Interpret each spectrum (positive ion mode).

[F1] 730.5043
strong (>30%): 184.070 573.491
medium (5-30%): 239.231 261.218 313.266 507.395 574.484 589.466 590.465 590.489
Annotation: Ion formula probably C39H73NO9P+. Elutes at 7.9 min.
Annotated peaks: 184.070 C5H15NO4P+ | 261.218 C18H29O+

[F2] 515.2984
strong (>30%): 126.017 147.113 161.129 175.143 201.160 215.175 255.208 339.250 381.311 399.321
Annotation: [M+H-H2O]+ of C27H48O8S; probably 5b-Cyprinol sulfate, CC(CCCC(CO)COS(=O)(=O)O)C1CCC2C3C(O)CC4CC(O)CCC4(C)C3CC(O)C12C or a near isomer. Likely class: Steroids and steroid derivatives. A better scan would help confirm this. Elutes at 4.9 min.
Annotated peaks: 201.160 C15H21+ | 215.175 C16H23+ | 255.208 C19H27+ | 339.250 C20H35O4+ | 381.311 C24H45OS+ | 399.321 C24H47O2S+
Candidates for C27H48O8S [M+H-H2O]+, with the chance of each: 13% 5b-Cyprinol sulfate, CC(CCCC(CO)COS(=O)(=O)O)C1CCC2C3C(O)CC4CC(O)CCC4(C)C3CC(O)C12C | 3% CC(CCCC(CO)CO)C1CCC2C3C(O)CC4CC(OS(=O)(=O)O)CCC4(C)C3CC(O)C12C | 84% none of these

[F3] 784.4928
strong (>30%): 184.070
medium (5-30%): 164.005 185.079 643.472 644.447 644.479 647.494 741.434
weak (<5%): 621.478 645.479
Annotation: Ion formula probably C43H72NNaO8P+. Likely class: Glycerophospholipids. Elutes at 8.7 min.
Annotated peaks: 185.079 C9H13O4+ | 647.494 C41H68NaO4+ | 741.434 C41H67NaO8P+ (C2H5N lost)

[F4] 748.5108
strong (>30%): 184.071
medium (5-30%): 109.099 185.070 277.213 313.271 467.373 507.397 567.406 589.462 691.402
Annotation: Likely formula C39H74NO10P ([M+H]+, ion C39H75NO10P+). Elutes at 7.5 min.
Annotated peaks: 109.099 C8H13+ | 184.071 C5H15NO4P+ | 277.213 C18H29O2+ | 313.271 C19H37O3+ | 467.373 C28H51O5+ | 507.397 C31H55O5+

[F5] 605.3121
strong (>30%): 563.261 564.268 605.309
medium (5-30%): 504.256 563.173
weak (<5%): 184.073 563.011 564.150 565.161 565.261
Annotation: Mass differences fit C3H6 to 563.261. Formula: undetermined. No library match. Elutes at 8.1 min.

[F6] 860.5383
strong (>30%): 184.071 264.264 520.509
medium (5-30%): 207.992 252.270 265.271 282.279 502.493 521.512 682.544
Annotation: Ion formula probably C46H80NNaO10P+. Another ion of the same compound would help confirm this. Elutes at 8.2 min.
Annotated peaks: 282.279 C18H36NO+

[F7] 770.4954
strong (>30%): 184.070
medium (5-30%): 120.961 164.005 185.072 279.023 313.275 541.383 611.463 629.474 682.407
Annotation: Ion formula probably C39H74NNaO10P+. Another ion of the same compound would help confirm this. Elutes at 7.9 min.
Annotated peaks: 164.005 C2H8NNaO4P+

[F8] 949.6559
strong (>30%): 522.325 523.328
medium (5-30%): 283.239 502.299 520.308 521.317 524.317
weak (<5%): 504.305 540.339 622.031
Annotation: Ion formula probably C54H90N2NaO10+. Another ion of the same compound would help confirm this. Elutes at 5.1 min.

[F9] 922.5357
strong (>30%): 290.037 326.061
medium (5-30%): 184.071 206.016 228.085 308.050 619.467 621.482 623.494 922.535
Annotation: Likely formula C47H82NO13P ([M+Na]+, ion C47H82NNaO13P+). Elutes at 8.4 min.
Annotated peaks: 206.016 C4H10NNaO5P+ | 228.085 C10H14NO5+ | 922.535 precursor
Candidates for C47H82NO13P [M+Na]+, with the chance of each: 30% CCC=CCC=CCC=CCC=CCC=CCCCC(=O)OC(COC(=O)CCCCCCCCCCCCCCC)COP(=O)(O)OCCNCC1(O)OCC(O)C(O)C1O | 6% CCC=CCC=CCC=CCCCCCCCC(=O)OC(COC(=O)CCCCCCCC=CCC=CCCCCC)COP(=O)(O)OCCNCC1(O)OCC(O)C(O)C1O (in silico) | 64% none of these

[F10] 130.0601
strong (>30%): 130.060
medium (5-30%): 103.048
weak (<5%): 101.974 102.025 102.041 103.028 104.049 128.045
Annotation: Mass differences fit HCN to 103.048. Fragments with one fitting formula: 103.048 C3H7N2O2+. Ranked ion formulas (unconfirmed): C4H8N3O2+ (score 0.19, explains 58%). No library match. Elutes at 0.6 min.

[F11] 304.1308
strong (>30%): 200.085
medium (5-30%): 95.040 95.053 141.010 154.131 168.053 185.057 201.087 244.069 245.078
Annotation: Ion formula probably C15H18N3O4+. A better scan would help confirm this. Elutes at 0.6 min.

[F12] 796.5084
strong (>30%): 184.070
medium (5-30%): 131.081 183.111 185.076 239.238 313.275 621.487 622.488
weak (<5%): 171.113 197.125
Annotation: Ion formula probably C43H75NO10P+. Elutes at 7.9 min.
Annotated peaks: 183.111 C7H20O3P+ | 184.070 C5H15NO4P+

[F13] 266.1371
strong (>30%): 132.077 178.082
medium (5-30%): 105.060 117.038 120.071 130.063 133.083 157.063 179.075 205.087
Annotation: Composition C14H20NO4+; not identified further. A better scan would help confirm this. Elutes at 2.9 min.
Annotated peaks: 130.063 C9H8N+ | 157.063 C11H9O+

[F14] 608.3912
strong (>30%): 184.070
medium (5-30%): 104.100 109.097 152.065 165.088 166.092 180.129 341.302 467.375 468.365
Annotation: Ion formula probably C30H59NO9P+. Elutes at 6.7 min.
Annotated peaks: 165.088 C10H13O2+ | 184.070 C5H15NO4P+ | 341.302 C21H41O3+ | 468.365 C27H50NO5+

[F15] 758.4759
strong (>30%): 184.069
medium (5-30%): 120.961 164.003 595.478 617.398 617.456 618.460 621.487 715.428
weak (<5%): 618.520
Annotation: Ion formula probably C41H70NNaO8P+. Likely class: Glycerophospholipids. Elutes at 8.4 min.
Annotated peaks: 618.520 C40H69NNaO2+ | 715.428 C39H65NaO8P+ (C2H5N lost)

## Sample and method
Source given for the study: animalia
Mass spectrometer: maXis
Preparation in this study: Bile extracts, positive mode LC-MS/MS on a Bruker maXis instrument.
Material: bile
Method: positive mode LC-MS/MS, maXis
Project: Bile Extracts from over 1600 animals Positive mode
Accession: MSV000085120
